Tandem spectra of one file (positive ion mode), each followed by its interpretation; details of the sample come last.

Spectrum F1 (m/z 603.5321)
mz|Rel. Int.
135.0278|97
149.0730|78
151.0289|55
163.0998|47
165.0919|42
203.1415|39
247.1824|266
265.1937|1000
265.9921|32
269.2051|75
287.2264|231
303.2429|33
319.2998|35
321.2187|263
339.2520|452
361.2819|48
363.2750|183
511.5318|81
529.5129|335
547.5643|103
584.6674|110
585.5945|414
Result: Ion formula probably C39H71O4+. RT 58.9 min.

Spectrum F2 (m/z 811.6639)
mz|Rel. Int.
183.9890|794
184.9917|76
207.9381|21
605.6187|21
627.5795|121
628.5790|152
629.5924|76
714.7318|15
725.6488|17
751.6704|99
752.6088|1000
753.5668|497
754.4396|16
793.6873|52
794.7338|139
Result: Ion formula probably C47H92N2O6P+. This ion alone may not settle the call. RT 58.9 min.

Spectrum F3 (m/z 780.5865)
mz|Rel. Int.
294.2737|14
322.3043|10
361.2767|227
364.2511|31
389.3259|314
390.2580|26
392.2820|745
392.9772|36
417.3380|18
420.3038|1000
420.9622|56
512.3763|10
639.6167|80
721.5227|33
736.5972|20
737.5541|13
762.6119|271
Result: Ion formula probably C45H83NO7P+. RT 59.4 min.

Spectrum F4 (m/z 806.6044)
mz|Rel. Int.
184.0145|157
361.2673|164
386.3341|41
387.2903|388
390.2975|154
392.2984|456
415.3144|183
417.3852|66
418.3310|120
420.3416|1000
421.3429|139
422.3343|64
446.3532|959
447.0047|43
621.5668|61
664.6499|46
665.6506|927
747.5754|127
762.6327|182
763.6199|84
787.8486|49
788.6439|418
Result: Ion formula probably C47H85NO7P+. A better scan would help confirm this. RT 59.4 min.

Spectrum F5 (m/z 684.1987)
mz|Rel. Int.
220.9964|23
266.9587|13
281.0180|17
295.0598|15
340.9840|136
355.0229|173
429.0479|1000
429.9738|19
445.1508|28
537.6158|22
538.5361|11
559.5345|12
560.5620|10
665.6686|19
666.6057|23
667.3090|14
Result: Likely siloxane background ion. A better scan would help confirm this. Confidence 0.93. RT 59.5 min.

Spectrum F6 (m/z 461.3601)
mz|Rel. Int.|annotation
100.1114|50|
123.0413|42|
126.0974|41|
149.0226|1000|C8H5O3+
167.9636|43|
255.1194|110|
269.1319|47|
329.1564|51|
337.2693|36|
338.7719|47|
341.3037|85|C21H41O3+
387.1676|77|
Result: Likely formula C29H48O4 ([M+H]+, ion C29H49O4+). Class: Benzene and substituted derivatives. Confidence 0.90. RT 59.5 min.
Candidates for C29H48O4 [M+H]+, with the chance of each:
- 0.16 1-O-decyl 2-O-undecyl benzene-1,2-dicarboxylate, CCCCCCCCCCCOC(=O)c1ccccc1C(=O)OCCCCCCCCCC
- 0.10 2-henicosoxycarbonylbenzoic acid, CCCCCCCCCCCCCCCCCCCCCOC(=O)c1ccccc1C(=O)O
- 0.03 2-O-heptan-2-yl 1-O-tetradecyl benzene-1,2-dicarboxylate, CCCCCCCCCCCCCCOC(=O)c1ccccc1C(=O)OC(C)CCCCC
- 0.71 other

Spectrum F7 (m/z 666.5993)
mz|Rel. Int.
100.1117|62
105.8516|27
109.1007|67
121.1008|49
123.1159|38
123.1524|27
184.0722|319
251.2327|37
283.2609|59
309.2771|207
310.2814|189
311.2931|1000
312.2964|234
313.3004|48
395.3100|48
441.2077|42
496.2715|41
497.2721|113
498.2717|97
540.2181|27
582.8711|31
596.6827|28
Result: Low-mass fragments fit 109.1007 C8H13+, 100.1117 C6H14N+. RT 59.6 min.

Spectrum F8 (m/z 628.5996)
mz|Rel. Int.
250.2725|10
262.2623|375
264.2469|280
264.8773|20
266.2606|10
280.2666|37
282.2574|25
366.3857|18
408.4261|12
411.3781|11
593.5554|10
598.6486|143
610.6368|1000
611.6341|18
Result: Composition C42H78NO2+; not identified further. A better scan would help confirm this. Some main peaks are unassigned, so the spectrum may be mixed. RT 59.8 min.

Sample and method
Organism or sample type: Mus musculus
Mass spectrometer: LTQ Orbitrap Velos
Preparation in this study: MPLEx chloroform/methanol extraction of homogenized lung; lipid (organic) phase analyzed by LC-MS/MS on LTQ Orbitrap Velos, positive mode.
Time: 4 days
Treatment: mock infection (PBS)
Method: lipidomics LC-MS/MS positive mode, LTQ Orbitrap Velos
Material: lung
Title: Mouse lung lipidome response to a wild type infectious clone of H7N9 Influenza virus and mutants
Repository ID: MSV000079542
